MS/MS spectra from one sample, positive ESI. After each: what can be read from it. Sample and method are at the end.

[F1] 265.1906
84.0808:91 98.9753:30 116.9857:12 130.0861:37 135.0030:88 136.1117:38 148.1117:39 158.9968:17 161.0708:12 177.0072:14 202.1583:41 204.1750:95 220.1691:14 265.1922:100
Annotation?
Neutral losses: CH3NO to 220.1691. By mass alone: 148.1117 C10H14N+, 136.1117 C9H14N+, 130.0861 C6H12NO2+, 84.0808 C5H10N+. Often a marker: 84.0808 (lysine or pipecolate immonium); isomers are possible. No confident formula. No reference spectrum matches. It comes off at 242 s.

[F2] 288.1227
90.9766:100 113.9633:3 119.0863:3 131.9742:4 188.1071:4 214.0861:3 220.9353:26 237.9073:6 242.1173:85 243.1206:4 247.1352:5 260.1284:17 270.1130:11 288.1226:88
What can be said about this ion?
Ion formula probably C16H18NO4+. It comes off at 256 s.

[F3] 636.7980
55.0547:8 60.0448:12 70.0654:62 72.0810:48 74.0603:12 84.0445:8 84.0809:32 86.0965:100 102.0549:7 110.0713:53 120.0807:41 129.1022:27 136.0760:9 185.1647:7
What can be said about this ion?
By mass alone: 136.0760 C8H10NO+, 129.1022 C6H13N2O+, 120.0807 C8H10N+, 110.0713 C5H8N3+, 102.0549 C4H8NO2+, 86.0965 C5H12N+, 84.0809 C5H10N+, 84.0445 C4H6NO+, 74.0603 C3H8NO+, 72.0810 C4H10N+, 70.0654 C4H8N+, 60.0448 C2H6NO+, 55.0547 C4H7+. Often a marker: 120.0807 (phenylalanine immonium), 110.0713 (histidine immonium), 86.0965 (leucine or isoleucine immonium); isomers are possible. No confident formula. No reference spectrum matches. It comes off at 260 s.

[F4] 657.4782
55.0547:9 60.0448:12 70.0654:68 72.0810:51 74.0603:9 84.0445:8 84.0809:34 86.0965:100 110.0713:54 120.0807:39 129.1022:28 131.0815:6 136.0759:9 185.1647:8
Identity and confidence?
By mass alone: 136.0759 C8H10NO+, 131.0815 C5H11N2O2+, 129.1022 C6H13N2O+, 120.0807 C8H10N+, 110.0713 C5H8N3+, 86.0965 C5H12N+, 84.0809 C5H10N+, 84.0445 C4H6NO+, 74.0603 C3H8NO+, 72.0810 C4H10N+, 70.0654 C4H8N+, 60.0448 C2H6NO+, 55.0547 C4H7+. Often a marker: 120.0807 (phenylalanine immonium), 110.0713 (histidine immonium), 86.0965 (leucine or isoleucine immonium); isomers are possible. No confident formula. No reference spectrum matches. It comes off at 260 s.

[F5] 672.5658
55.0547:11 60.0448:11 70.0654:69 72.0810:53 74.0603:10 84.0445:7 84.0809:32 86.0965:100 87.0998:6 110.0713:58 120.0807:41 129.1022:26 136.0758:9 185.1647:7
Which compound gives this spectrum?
By mass alone: 136.0758 C8H10NO+, 129.1022 C6H13N2O+, 120.0807 C8H10N+, 110.0713 C5H8N3+, 86.0965 C5H12N+, 84.0809 C5H10N+, 84.0445 C4H6NO+, 74.0603 C3H8NO+, 72.0810 C4H10N+, 70.0654 C4H8N+, 60.0448 C2H6NO+, 55.0547 C4H7+. Often a marker: 120.0807 (phenylalanine immonium), 110.0713 (histidine immonium), 86.0965 (leucine or isoleucine immonium); isomers are possible. Candidate ion formulas, none certain: C41H74N3O4+ 0.12. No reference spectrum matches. It comes off at 262 s.

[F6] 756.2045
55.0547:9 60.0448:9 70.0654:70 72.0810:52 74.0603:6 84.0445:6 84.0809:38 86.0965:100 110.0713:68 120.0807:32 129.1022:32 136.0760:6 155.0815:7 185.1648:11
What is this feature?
By mass alone: 155.0815 C7H11N2O2+, 136.0760 C8H10NO+, 129.1022 C6H13N2O+, 120.0807 C8H10N+, 110.0713 C5H8N3+, 86.0965 C5H12N+, 84.0809 C5H10N+, 84.0445 C4H6NO+, 74.0603 C3H8NO+, 72.0810 C4H10N+, 70.0654 C4H8N+, 60.0448 C2H6NO+, 55.0547 C4H7+. Often a marker: 120.0807 (phenylalanine immonium), 110.0713 (histidine immonium), 86.0965 (leucine or isoleucine immonium); isomers are possible. Candidate ion formulas, none certain: C26H38N5O21+ 0.09. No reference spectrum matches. It comes off at 263 s.

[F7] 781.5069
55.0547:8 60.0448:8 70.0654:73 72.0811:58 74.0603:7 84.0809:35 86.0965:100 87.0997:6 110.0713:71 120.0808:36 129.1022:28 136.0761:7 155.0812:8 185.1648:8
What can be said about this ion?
By mass alone: 155.0812 C7H11N2O2+, 136.0761 C8H10NO+, 129.1022 C6H13N2O+, 120.0808 C8H10N+, 110.0713 C5H8N3+, 86.0965 C5H12N+, 84.0809 C5H10N+, 74.0603 C3H8NO+, 72.0811 C4H10N+, 70.0654 C4H8N+, 60.0448 C2H6NO+, 55.0547 C4H7+. Often a marker: 120.0808 (phenylalanine immonium), 110.0713 (histidine immonium), 86.0965 (leucine or isoleucine immonium); isomers are possible. No confident formula. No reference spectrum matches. It comes off at 263 s.

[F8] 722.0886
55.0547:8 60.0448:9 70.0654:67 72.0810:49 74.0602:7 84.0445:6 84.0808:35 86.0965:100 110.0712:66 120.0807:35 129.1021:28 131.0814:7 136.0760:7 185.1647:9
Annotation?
By mass alone: 136.0760 C8H10NO+, 131.0814 C5H11N2O2+, 129.1021 C6H13N2O+, 120.0807 C8H10N+, 110.0712 C5H8N3+, 86.0965 C5H12N+, 84.0808 C5H10N+, 84.0445 C4H6NO+, 74.0602 C3H8NO+, 72.0810 C4H10N+, 70.0654 C4H8N+, 60.0448 C2H6NO+, 55.0547 C4H7+. Often a marker: 120.0807 (phenylalanine immonium), 110.0712 (histidine immonium), 86.0965 (leucine or isoleucine immonium); isomers are possible. No confident formula. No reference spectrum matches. It comes off at 265 s.

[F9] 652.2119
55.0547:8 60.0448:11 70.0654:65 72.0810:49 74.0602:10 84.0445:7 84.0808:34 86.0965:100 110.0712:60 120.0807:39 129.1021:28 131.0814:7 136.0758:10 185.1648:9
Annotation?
By mass alone: 136.0758 C8H10NO+, 131.0814 C5H11N2O2+, 129.1021 C6H13N2O+, 120.0807 C8H10N+, 110.0712 C5H8N3+, 86.0965 C5H12N+, 84.0808 C5H10N+, 84.0445 C4H6NO+, 74.0602 C3H8NO+, 72.0810 C4H10N+, 70.0654 C4H8N+, 60.0448 C2H6NO+, 55.0547 C4H7+. Often a marker: 120.0807 (phenylalanine immonium), 110.0712 (histidine immonium), 86.0965 (leucine or isoleucine immonium); isomers are possible. No confident formula. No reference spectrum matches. It comes off at 266 s.

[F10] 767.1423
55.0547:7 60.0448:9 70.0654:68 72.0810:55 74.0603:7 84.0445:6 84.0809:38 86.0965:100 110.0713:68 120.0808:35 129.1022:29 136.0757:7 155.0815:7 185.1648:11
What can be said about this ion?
By mass alone: 155.0815 C7H11N2O2+, 136.0757 C8H10NO+, 129.1022 C6H13N2O+, 120.0808 C8H10N+, 110.0713 C5H8N3+, 86.0965 C5H12N+, 84.0809 C5H10N+, 84.0445 C4H6NO+, 74.0603 C3H8NO+, 72.0810 C4H10N+, 70.0654 C4H8N+, 60.0448 C2H6NO+, 55.0547 C4H7+. Often a marker: 120.0808 (phenylalanine immonium), 110.0713 (histidine immonium), 86.0965 (leucine or isoleucine immonium); isomers are possible. No confident formula. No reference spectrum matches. It comes off at 266 s.

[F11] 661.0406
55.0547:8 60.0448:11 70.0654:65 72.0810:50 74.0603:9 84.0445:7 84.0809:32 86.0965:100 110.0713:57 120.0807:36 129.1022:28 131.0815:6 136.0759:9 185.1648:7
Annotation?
By mass alone: 136.0759 C8H10NO+, 131.0815 C5H11N2O2+, 129.1022 C6H13N2O+, 120.0807 C8H10N+, 110.0713 C5H8N3+, 86.0965 C5H12N+, 84.0809 C5H10N+, 84.0445 C4H6NO+, 74.0603 C3H8NO+, 72.0810 C4H10N+, 70.0654 C4H8N+, 60.0448 C2H6NO+, 55.0547 C4H7+. Often a marker: 120.0807 (phenylalanine immonium), 110.0713 (histidine immonium), 86.0965 (leucine or isoleucine immonium); isomers are possible. No confident formula. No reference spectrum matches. It comes off at 268 s.

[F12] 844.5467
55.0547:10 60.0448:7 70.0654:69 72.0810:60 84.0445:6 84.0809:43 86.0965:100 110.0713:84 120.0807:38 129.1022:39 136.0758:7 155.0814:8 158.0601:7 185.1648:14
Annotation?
By mass alone: 155.0814 C7H11N2O2+, 136.0758 C8H10NO+, 129.1022 C6H13N2O+, 120.0807 C8H10N+, 110.0713 C5H8N3+, 86.0965 C5H12N+, 84.0809 C5H10N+, 84.0445 C4H6NO+, 72.0810 C4H10N+, 70.0654 C4H8N+, 60.0448 C2H6NO+, 55.0547 C4H7+. Often a marker: 120.0807 (phenylalanine immonium), 110.0713 (histidine immonium), 86.0965 (leucine or isoleucine immonium); isomers are possible. No confident formula. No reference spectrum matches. It comes off at 269 s.

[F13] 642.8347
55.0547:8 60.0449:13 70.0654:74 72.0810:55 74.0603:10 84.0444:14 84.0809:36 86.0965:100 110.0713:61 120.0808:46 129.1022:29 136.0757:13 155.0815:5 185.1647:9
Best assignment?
By mass alone: 136.0757 C8H10NO+, 129.1022 C6H13N2O+, 120.0808 C8H10N+, 110.0713 C5H8N3+, 86.0965 C5H12N+, 84.0809 C5H10N+, 84.0444 C4H6NO+, 74.0603 C3H8NO+, 72.0810 C4H10N+, 70.0654 C4H8N+, 60.0449 C2H6NO+, 55.0547 C4H7+. Often a marker: 120.0808 (phenylalanine immonium), 110.0713 (histidine immonium), 86.0965 (leucine or isoleucine immonium); isomers are possible. No confident formula. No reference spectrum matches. It comes off at 270 s.

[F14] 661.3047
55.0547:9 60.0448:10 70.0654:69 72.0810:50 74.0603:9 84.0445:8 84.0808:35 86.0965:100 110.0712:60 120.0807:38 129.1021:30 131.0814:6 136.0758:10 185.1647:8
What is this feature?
By mass alone: 136.0758 C8H10NO+, 131.0814 C5H11N2O2+, 129.1021 C6H13N2O+, 120.0807 C8H10N+, 110.0712 C5H8N3+, 86.0965 C5H12N+, 84.0808 C5H10N+, 84.0445 C4H6NO+, 74.0603 C3H8NO+, 72.0810 C4H10N+, 70.0654 C4H8N+, 60.0448 C2H6NO+, 55.0547 C4H7+. Often a marker: 120.0807 (phenylalanine immonium), 110.0712 (histidine immonium), 86.0965 (leucine or isoleucine immonium); isomers are possible. No confident formula. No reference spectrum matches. It comes off at 270 s.

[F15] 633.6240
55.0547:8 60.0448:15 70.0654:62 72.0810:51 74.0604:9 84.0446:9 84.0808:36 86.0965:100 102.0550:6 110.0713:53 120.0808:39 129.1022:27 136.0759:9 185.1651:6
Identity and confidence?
By mass alone: 136.0759 C8H10NO+, 129.1022 C6H13N2O+, 120.0808 C8H10N+, 110.0713 C5H8N3+, 102.0550 C4H8NO2+, 86.0965 C5H12N+, 84.0808 C5H10N+, 84.0446 C4H6NO+, 74.0604 C3H8NO+, 72.0810 C4H10N+, 70.0654 C4H8N+, 60.0448 C2H6NO+, 55.0547 C4H7+. Often a marker: 120.0808 (phenylalanine immonium), 110.0713 (histidine immonium), 86.0965 (leucine or isoleucine immonium); isomers are possible. No confident formula. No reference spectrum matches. It comes off at 273 s.
